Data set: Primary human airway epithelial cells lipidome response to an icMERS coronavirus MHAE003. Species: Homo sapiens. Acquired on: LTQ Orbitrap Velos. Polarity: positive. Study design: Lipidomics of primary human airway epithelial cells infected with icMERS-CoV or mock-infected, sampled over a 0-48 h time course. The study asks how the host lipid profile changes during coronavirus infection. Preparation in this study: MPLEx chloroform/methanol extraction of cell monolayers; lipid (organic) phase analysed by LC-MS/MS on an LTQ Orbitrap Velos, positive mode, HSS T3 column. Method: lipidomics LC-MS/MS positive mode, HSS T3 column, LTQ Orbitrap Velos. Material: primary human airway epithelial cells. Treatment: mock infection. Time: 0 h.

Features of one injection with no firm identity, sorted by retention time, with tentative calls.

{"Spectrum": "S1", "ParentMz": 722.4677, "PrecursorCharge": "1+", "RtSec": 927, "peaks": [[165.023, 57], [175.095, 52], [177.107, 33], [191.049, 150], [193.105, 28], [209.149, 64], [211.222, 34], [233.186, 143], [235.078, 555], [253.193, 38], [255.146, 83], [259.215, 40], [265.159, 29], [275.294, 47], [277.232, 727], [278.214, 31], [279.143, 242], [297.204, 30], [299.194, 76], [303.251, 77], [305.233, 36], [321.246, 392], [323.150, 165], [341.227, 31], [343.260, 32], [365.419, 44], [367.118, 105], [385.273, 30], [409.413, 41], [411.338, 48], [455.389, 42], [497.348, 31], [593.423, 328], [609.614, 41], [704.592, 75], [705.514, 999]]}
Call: Ion formula C36H68NO13+; adduct and structure open. A better scan would help confirm this. Some main peaks are unassigned, so the spectrum may be mixed.

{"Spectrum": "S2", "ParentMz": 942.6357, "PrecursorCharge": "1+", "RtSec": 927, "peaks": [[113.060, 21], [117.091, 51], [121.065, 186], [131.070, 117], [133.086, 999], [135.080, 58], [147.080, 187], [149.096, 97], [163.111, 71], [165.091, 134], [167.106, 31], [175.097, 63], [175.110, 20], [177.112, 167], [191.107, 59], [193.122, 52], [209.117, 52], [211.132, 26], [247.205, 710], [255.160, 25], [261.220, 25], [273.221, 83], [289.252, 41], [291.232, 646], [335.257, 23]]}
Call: Tentatively CCCCCCCCCc1ccc(OCCOCCOCCOCCOCCOCCOCCOCCOCCOCCOCCOCCOCCOCCOCCOCCO)cc1 or a related isomer (C47H88O17, [M+NH4]+). (p = 0.51).
Ranked candidates for C47H88O17 [M+NH4]+: CCCCCCCCCc1ccc(OCCOCCOCCOCCOCCOCCOCCOCCOCCOCCOCCOCCOCCOCCOCCOCCO)cc1, p=19%; CCCCCC(C)(CC)c1ccc(OCCOCCOCCOCCOCCOCCOCCOCCOCCOCCOCCOCCOCCOCCOCCOCCO)cc1, p=5%; CCCCCCC(C)(C)c1ccc(OCCOCCOCCOCCOCCOCCOCCOCCOCCOCCOCCOCCOCCOCCOCCOCCO)cc1, p=4%; CCCC(C)(CC(C)C)c1ccc(OCCOCCOCCOCCOCCOCCOCCOCCOCCOCCOCCOCCOCCOCCOCCOCCO)cc1, p=3%; none of these, p=69%
Peak formulas, by exact mass: 117.091 C6H13O2+; 121.065 C8H9O+; 131.070 C6H11O3+; 133.086 C6H13O3+; 135.080 C9H11O+; 147.080 C10H11O+; 149.096 C10H13O+; 163.111 C11H15O+; 165.091 C10H13O2+; 175.097 C8H15O4+; 177.112 C8H17O4+; 191.107 C12H15O2+; 193.122 C12H17O2+; 209.117 C12H17O3+; 247.205 C17H27O+; 273.221 C19H29O+; 289.252 C20H33O+; 291.232 C19H31O2+

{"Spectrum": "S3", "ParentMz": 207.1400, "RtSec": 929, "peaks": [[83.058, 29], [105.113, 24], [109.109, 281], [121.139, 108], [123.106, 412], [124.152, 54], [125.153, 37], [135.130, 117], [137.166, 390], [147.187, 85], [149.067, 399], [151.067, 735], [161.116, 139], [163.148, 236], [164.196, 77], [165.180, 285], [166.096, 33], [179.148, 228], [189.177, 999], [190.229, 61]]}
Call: Precursor loses C3H2O3 to 121.139. Formula: undetermined. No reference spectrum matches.

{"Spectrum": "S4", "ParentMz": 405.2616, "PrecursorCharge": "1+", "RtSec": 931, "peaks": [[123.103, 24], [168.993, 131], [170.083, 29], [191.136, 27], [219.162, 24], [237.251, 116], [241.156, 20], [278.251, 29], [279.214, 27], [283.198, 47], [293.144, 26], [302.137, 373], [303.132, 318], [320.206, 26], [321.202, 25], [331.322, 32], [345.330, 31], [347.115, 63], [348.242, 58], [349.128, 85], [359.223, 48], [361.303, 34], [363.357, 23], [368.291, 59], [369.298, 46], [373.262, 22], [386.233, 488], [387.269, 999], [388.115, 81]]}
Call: Ion formula probably C22H38NaO5+. Another ion of the same compound would help confirm this. Some main peaks are unassigned, so the spectrum may be mixed.

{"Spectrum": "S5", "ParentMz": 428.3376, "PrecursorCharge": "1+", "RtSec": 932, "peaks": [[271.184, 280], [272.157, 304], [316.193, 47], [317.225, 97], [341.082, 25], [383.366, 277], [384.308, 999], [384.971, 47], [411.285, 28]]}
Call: Ion formula probably C24H46NO5+. A better scan would help confirm this.

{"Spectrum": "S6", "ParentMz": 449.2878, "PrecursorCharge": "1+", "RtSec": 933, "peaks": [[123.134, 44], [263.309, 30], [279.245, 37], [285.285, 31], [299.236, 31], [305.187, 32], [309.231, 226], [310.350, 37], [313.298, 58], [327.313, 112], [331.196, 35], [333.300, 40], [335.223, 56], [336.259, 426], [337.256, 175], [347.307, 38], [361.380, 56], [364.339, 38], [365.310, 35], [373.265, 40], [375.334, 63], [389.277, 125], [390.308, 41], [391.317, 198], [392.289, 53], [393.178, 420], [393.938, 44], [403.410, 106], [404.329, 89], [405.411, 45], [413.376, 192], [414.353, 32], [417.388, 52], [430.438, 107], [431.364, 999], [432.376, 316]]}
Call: Ion formula probably C24H42NaO6+. Another ion of the same compound would help confirm this.

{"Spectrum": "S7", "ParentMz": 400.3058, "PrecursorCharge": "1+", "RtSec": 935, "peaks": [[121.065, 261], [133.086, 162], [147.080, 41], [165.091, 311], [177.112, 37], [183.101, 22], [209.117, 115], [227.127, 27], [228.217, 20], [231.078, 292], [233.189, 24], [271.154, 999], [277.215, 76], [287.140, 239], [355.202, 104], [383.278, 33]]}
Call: Likely Triton X-45(n=4), CC(C)(C)CC(C)(C)c1ccc(OCCOCCOCCOCCO)cc1 (C22H38O5, [M+NH4]+). (p = 0.72).
Ranked candidates for C22H38O5 [M+NH4]+: Triton X-45(n=4), CC(C)(C)CC(C)(C)c1ccc(OCCOCCOCCOCCO)cc1, p=72%; CCCCCC(C)(C)c1ccc(OCCOCCOCCOCCO)cc1, p=4%; none of these, p=24%
Peak formulas, by exact mass: 121.065 C8H9O+; 147.080 C10H11O+; 165.091 C10H13O2+; 209.117 C12H17O3+; 271.154 C14H23O5+

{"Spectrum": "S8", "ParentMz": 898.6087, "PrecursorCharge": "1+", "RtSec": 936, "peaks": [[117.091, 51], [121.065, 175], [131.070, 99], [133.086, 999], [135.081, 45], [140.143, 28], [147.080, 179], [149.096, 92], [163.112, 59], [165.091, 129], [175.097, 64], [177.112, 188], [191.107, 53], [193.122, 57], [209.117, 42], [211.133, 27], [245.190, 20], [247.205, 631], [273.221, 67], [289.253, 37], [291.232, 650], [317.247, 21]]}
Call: Tentatively CCCCCCCCCc1ccc(OCCOCCOCCOCCOCCOCCOCCOCCOCCOCCOCCOCCOCCOCCOCCO)cc1 or a related isomer (C45H84O16, [M+NH4]+). (p = 0.52).
Ranked candidates for C45H84O16 [M+NH4]+: CCCCCCCCCc1ccc(OCCOCCOCCOCCOCCOCCOCCOCCOCCOCCOCCOCCOCCOCCOCCO)cc1, p=25%; CCCCCC(C)(CC)c1ccc(OCCOCCOCCOCCOCCOCCOCCOCCOCCOCCOCCOCCOCCOCCOCCO)cc1, p=4%; none of these, p=71%
Peak formulas, by exact mass: 117.091 C6H13O2+; 121.065 C8H9O+; 131.070 C6H11O3+; 133.086 C6H13O3+; 135.081 C9H11O+; 147.080 C10H11O+; 149.096 C10H13O+; 163.112 C11H15O+; 165.091 C10H13O2+; 175.097 C8H15O4+; 177.112 C8H17O4+; 191.107 C12H15O2+; 193.122 C12H17O2+; 209.117 C12H17O3+; 247.205 C17H27O+; 273.221 C19H29O+; 291.232 C19H31O2+

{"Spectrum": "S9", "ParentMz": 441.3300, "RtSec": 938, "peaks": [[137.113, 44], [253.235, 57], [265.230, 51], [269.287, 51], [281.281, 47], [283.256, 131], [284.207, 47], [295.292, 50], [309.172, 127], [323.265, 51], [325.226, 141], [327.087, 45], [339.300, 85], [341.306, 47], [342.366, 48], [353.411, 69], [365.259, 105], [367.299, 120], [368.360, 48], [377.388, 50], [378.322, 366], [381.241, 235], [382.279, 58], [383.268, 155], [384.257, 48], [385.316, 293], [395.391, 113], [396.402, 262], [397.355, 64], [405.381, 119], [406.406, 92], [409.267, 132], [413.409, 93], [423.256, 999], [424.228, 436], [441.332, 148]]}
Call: Ion formula probably C24H45N2O5+. Another ion of the same compound would help confirm this. Some main peaks are unassigned, so the spectrum may be mixed.

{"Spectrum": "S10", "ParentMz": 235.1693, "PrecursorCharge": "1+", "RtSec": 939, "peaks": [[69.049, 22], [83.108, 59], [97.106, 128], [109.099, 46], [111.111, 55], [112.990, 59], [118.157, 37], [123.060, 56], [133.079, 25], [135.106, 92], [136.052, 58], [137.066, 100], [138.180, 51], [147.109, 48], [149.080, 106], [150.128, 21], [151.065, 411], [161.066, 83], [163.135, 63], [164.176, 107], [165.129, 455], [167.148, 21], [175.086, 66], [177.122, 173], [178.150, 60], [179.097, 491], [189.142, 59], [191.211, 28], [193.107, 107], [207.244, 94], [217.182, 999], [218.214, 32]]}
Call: Ion formula C15H23O2+; adduct and structure open. A better scan would help confirm this. Some main peaks are unassigned, so the spectrum may be mixed.

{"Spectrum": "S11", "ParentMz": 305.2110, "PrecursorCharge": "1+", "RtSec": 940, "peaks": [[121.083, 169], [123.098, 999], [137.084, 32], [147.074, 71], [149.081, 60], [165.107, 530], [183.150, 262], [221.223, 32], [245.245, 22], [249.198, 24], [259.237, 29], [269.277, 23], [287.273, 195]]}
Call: Ion formula C19H29O3+; adduct and structure open. A better scan would help confirm this. Some main peaks are unassigned, so the spectrum may be mixed.

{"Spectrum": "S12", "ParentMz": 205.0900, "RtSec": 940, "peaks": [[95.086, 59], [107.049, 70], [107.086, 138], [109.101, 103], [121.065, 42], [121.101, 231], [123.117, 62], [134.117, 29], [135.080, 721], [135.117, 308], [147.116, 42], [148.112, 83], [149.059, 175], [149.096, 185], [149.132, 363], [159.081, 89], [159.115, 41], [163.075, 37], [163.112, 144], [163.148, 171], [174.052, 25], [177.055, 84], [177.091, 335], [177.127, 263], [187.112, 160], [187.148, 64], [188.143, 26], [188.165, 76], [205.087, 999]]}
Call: Low-mass fragments fit 123.117 C9H15+, 109.101 C8H13+, 95.086 C7H11+. Formula: undetermined. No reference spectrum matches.

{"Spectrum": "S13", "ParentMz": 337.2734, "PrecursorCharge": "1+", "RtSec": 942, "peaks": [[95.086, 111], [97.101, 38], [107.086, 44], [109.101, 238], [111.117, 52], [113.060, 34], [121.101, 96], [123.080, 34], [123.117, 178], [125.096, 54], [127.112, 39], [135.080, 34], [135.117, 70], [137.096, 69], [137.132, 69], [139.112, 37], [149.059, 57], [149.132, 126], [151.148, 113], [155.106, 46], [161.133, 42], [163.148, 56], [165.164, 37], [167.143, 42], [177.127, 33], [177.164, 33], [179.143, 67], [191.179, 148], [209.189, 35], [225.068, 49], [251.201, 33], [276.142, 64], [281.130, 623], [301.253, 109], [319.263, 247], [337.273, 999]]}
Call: Ion formula C21H37O3+; adduct and structure open. (p = 0.99).
Peak formulas, by exact mass: 95.086 C7H11+; 97.101 C7H13+; 107.086 C8H11+; 109.101 C8H13+; 111.117 C8H15+; 113.060 C6H9O2+; 121.101 C9H13+; 123.080 C8H11O+; 123.117 C9H15+; 125.096 C8H13O+; 127.112 C8H15O+; 135.080 C9H11O+; 135.117 C10H15+; 137.096 C9H13O+; 137.132 C10H17+; 139.112 C9H15O+; 149.059 C9H9O2+; 149.132 C11H17+; 151.148 C11H19+; 155.106 C9H15O2+; 161.133 C12H17+; 163.148 C12H19+; 165.164 C12H21+; 167.143 C11H19O+; 177.127 C12H17O+; 177.164 C13H21+; 179.143 C12H19O+; 191.179 C14H23+; 209.189 C14H25O+; 251.201 C16H27O2+ (C5H10O lost); 301.253 C21H33O+ (2 H2O lost); 319.263 C21H35O2+ (H2O lost); 337.273 C21H37O3+ precursor

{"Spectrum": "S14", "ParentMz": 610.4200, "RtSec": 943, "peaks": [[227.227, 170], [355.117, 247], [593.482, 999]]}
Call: Reads as siloxane background ion. A better scan would help confirm this. (p = 0.93)

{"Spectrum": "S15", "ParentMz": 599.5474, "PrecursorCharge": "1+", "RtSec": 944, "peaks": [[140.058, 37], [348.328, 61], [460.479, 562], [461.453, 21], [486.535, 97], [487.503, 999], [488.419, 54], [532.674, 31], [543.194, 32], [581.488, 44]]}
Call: Ion formula C35H67N8+; adduct and structure open. A better scan would help confirm this.

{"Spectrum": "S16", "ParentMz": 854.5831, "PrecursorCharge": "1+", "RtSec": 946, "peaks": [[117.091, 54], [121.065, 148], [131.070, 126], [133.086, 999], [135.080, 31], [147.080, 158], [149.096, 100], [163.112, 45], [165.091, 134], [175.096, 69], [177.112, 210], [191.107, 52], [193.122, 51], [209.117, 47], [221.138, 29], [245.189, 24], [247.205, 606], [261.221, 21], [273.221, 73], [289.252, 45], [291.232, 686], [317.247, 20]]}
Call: Tentatively CCCCCCCCCc1ccc(OCCOCCOCCOCCOCCOCCOCCOCCOCCOCCOCCOCCOCCOCCO)cc1 or a related isomer (C43H80O15, [M+NH4]+). (p = 0.52).
Ranked candidates for C43H80O15 [M+NH4]+: CCCCCCCCCc1ccc(OCCOCCOCCOCCOCCOCCOCCOCCOCCOCCOCCOCCOCCOCCO)cc1, p=23%; CCC(C)CCC(CC)c1ccc(OCCOCCOCCOCCOCCOCCOCCOCCOCCOCCOCCOCCOCCOCCO)cc1, p=4%; CCCCCCC(C)(C)c1ccc(OCCOCCOCCOCCOCCOCCOCCOCCOCCOCCOCCOCCOCCOCCO)cc1, p=3%; none of these, p=70%
Peak formulas, by exact mass: 117.091 C6H13O2+; 121.065 C8H9O+; 131.070 C6H11O3+; 133.086 C6H13O3+; 147.080 C10H11O+; 149.096 C10H13O+; 163.112 C11H15O+; 165.091 C10H13O2+; 175.096 C8H15O4+; 177.112 C8H17O4+; 191.107 C12H15O2+; 193.122 C12H17O2+; 209.117 C12H17O3+; 247.205 C17H27O+; 273.221 C19H29O+; 289.252 C20H33O+; 291.232 C19H31O2+
